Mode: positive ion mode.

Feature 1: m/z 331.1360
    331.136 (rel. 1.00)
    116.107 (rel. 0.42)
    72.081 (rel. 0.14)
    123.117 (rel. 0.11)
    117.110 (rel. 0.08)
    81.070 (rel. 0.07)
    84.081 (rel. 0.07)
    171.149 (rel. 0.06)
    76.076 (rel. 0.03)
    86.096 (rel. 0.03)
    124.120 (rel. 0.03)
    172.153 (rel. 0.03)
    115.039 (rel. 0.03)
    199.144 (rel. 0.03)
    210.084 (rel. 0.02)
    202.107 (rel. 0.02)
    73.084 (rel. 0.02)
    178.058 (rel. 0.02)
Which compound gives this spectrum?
Small ions: 123.117 C9H15+, 116.107 C6H14NO+, 115.039 C5H7O3+, 86.096 C5H12N+, 84.081 C5H10N+, 81.070 C6H9+, 76.076 C3H10NO+, 72.081 C4H10N+. Often a marker: 84.081 (lysine or pipecolate immonium); isomers are possible. No confident formula. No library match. It comes off at 7.9 min.

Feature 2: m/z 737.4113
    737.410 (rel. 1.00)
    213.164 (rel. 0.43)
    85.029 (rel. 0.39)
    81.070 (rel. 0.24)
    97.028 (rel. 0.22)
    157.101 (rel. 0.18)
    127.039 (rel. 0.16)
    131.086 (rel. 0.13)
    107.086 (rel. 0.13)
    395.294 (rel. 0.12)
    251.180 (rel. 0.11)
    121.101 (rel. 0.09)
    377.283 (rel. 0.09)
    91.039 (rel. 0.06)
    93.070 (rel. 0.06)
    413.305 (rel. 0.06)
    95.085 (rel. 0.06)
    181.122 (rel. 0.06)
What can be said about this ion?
Precursor loses C12H20O10 to 413.305. Assigned ions: 213.164 C16H21+, 157.101 C12H13+, 127.039 C6H7O3+, 97.028 C5H5O2+, 85.029 C4H5O2+, 81.070 C6H9+. Tentatively CC1CCC2(OC1)OC1CC3C4CC=C5CC(OC6OC(CO)C(OC7OC(CO)C(O)C(O)C7O)C(O)C6O)CCC5(C)C4CCC3(C)C1(O)C2C or a related isomer (C39H62O14, [M+H-H2O]+). Class: Steroids and steroid derivatives. It comes off at 9.5 min.

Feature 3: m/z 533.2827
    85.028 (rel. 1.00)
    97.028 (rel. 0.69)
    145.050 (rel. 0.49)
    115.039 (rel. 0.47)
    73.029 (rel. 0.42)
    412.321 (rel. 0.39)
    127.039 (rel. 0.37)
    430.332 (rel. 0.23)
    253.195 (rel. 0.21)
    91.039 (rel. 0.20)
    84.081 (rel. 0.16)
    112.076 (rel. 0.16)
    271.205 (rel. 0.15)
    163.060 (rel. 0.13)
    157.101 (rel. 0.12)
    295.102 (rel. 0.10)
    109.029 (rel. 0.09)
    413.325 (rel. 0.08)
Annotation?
Small ions: 145.050 C6H9O4+, 127.039 C6H7O3+, 115.039 C5H7O3+, 97.028 C5H5O2+, 91.039 C3H7O3+, 85.028 C4H5O2+, 84.081 C5H10N+, 73.029 C3H5O2+. Often a marker: 84.081 (lysine or pipecolate immonium); isomers are possible. Tentative formulas, best first: C26H42N2NaO8+ (83% of fragment height). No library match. It comes off at 8.2 min.

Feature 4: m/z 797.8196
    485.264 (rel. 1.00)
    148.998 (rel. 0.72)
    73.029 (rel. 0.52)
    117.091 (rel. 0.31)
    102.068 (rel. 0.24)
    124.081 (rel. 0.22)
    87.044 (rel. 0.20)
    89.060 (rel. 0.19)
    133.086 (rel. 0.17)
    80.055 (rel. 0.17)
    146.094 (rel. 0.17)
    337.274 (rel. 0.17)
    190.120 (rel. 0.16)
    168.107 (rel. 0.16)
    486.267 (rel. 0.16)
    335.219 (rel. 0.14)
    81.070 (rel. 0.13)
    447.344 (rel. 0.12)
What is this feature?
Small ions: 133.086 C6H13O3+, 117.091 C6H13O2+, 89.060 C4H9O2+, 87.044 C4H7O2+, 81.070 C6H9+, 73.029 C3H5O2+. Often a marker: 133.086 (polyethylene glycol unit), 89.060 (polyethylene glycol unit); isomers are possible. No confident formula. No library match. It comes off at 14.2 min.

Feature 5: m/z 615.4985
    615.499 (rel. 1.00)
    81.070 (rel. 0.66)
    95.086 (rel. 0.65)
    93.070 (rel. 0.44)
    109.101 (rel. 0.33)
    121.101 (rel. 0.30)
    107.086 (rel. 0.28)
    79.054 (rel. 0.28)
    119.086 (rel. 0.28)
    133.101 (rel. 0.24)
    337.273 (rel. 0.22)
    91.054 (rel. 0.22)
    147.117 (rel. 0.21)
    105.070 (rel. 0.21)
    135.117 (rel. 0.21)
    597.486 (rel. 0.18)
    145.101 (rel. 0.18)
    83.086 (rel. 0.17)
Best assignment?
Fragments: 121.101 C9H13+, 109.101 C8H13+, 107.086 C8H11+, 95.086 C7H11+, 93.070 C7H9+, 81.070 C6H9+. Ion C39H67O5+, likely [M+H]+ of C39H66O5; structure open. Class: Glycerolipids. It comes off at 14.5 min.

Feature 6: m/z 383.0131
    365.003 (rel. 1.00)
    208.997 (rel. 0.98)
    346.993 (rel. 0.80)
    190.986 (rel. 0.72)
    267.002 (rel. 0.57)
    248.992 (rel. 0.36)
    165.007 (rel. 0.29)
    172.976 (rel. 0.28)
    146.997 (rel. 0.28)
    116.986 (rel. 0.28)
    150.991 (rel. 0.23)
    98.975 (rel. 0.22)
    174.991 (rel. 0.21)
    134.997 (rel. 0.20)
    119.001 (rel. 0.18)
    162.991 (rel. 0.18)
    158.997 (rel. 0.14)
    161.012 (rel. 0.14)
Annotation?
Precursor loses H2O to 365.003, 2 H2O to 346.993. No confident formula. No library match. It comes off at 2.5 min.

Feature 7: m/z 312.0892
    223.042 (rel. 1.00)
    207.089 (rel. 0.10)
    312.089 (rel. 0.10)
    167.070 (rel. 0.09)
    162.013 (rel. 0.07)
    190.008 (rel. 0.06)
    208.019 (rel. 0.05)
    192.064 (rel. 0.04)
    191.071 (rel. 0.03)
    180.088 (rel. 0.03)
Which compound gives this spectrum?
Tentative formulas, best first: C14H18NO5S+ (86% of fragment height). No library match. It comes off at 4.5 min.

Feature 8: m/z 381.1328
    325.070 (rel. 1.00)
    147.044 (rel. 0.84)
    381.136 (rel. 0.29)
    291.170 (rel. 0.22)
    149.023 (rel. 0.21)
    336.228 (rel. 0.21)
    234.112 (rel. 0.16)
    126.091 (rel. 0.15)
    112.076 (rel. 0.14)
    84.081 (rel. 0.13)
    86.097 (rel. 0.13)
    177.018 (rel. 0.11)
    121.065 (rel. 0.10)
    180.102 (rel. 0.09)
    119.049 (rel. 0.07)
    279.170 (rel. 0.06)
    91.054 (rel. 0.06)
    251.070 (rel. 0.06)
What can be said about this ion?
Precursor loses C4H8 to 325.070. Small ions: 126.091 C7H12NO+, 121.065 C8H9O+, 112.076 C6H10NO+, 91.054 C7H7+, 86.097 C5H12N+, 84.081 C5H10N+. No confident formula. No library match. It comes off at 13.5 min.

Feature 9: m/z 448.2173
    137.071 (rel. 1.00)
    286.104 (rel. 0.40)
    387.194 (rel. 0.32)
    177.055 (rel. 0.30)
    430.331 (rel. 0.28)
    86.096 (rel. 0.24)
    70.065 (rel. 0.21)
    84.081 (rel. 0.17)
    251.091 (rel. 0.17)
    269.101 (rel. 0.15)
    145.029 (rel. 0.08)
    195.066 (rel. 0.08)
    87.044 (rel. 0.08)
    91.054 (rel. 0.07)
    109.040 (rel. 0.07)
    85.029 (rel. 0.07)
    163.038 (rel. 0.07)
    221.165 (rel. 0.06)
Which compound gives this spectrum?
Small ions: 137.071 C7H9N2O+, 109.040 C5H5N2O+, 91.054 C7H7+, 87.044 C4H7O2+, 86.096 C5H12N+, 85.029 C4H5O2+, 84.081 C5H10N+, 70.065 C4H8N+. Often a marker: 86.096 (leucine or isoleucine immonium), 84.081 (lysine or pipecolate immonium), 70.065 (proline immonium); isomers are possible. No confident formula. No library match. It comes off at 8.1 min.

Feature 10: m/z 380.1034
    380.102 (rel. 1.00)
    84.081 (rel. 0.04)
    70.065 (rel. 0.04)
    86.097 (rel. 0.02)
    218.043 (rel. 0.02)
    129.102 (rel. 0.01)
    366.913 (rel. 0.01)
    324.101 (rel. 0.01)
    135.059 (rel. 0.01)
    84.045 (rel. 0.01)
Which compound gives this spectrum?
Small ions: 129.102 C6H13N2O+, 86.097 C5H12N+, 84.081 C5H10N+, 84.045 C4H6NO+, 70.065 C4H8N+. Often a marker: 86.097 (leucine or isoleucine immonium), 84.081 (lysine or pipecolate immonium), 84.045 (glutamate or glutamine fragment); isomers are possible. No confident formula. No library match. It comes off at 1.3 min.

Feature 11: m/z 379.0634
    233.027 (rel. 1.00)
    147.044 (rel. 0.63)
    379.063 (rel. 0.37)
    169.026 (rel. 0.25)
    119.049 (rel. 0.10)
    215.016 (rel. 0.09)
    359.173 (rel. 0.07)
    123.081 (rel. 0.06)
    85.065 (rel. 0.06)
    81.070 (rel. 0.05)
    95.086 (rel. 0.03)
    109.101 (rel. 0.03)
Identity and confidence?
Peaks explained: 233.027 C6H10NaO8+, 147.044 C9H7O2+. Likely Coumaroyl + C6H9O8, O=C(C=Cc1ccc(O)cc1)OC(C(=O)O)C(O)C(O)C(O)C(=O)O or a close isomer (C15H16O10, [M+Na]+). It comes off at 11.5 min.
Structure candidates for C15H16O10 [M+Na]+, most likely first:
- Coumaroyl + C6H9O8, O=C(C=Cc1ccc(O)cc1)OC(C(=O)O)C(O)C(O)C(O)C(=O)O 32%
- none of these 68%

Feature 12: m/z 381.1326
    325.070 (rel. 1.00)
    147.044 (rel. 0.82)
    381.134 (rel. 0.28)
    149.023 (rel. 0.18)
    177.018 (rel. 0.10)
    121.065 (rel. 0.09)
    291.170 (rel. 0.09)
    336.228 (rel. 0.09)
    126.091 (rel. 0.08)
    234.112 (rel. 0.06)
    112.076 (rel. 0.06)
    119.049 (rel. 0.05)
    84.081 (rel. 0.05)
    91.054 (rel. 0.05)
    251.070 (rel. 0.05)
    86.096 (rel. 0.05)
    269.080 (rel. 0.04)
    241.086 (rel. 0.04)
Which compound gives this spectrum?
Precursor loses C4H8 to 325.070. Assigned ions: 325.070 C18H13O6+, 177.018 C9H5O4+, 149.023 C8H5O3+, 147.044 C9H7O2+, 121.065 C8H9O+, 119.049 C8H7O+. Tentative composition C22H21O6+. It comes off at 12.8 min.

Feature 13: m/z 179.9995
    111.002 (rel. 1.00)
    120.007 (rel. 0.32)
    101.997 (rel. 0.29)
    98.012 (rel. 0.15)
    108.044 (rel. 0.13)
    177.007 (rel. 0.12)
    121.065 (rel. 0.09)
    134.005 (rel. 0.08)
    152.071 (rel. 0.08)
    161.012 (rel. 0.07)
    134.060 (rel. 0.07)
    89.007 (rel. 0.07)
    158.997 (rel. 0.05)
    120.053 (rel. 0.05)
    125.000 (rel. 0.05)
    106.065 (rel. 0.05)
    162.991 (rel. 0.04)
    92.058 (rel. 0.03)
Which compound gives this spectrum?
No confident formula. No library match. It comes off at 5.3 min.

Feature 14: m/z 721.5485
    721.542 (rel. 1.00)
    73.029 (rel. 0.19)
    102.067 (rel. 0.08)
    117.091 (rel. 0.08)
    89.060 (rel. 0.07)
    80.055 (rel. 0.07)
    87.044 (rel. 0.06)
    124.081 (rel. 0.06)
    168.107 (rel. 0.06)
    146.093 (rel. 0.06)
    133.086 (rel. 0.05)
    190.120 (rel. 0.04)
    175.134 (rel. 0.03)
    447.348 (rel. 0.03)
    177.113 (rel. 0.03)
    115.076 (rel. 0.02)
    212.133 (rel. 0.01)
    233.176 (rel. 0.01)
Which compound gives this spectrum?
Small ions: 133.086 C6H13O3+, 117.091 C6H13O2+, 115.076 C6H11O2+, 89.060 C4H9O2+, 87.044 C4H7O2+, 73.029 C3H5O2+. Often a marker: 133.086 (polyethylene glycol unit), 89.060 (polyethylene glycol unit); isomers are possible. No confident formula. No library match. It comes off at 14.0 min.

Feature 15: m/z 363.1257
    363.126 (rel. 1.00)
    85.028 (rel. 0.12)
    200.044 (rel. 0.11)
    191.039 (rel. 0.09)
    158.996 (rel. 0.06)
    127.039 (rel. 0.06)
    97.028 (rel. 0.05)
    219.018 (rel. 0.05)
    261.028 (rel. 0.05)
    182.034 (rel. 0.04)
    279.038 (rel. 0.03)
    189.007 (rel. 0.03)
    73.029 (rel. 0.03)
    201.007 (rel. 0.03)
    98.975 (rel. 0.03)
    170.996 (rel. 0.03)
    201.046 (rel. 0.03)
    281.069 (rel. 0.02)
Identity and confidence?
Probably not a sample metabolite as such: calcium adduct ion, CaC13H27N2O5S+. It comes off at 1.3 min.

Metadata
Species: Solanum lycopersicum
MS platform: Q Exactive
Sample metadata: extract: methanol-water (1:1); material: Seedling; method: Scherzo column, positive ESI, Q Exactive; time: 3 days post planting
Data set: Tomato Endophyte Positive Mode
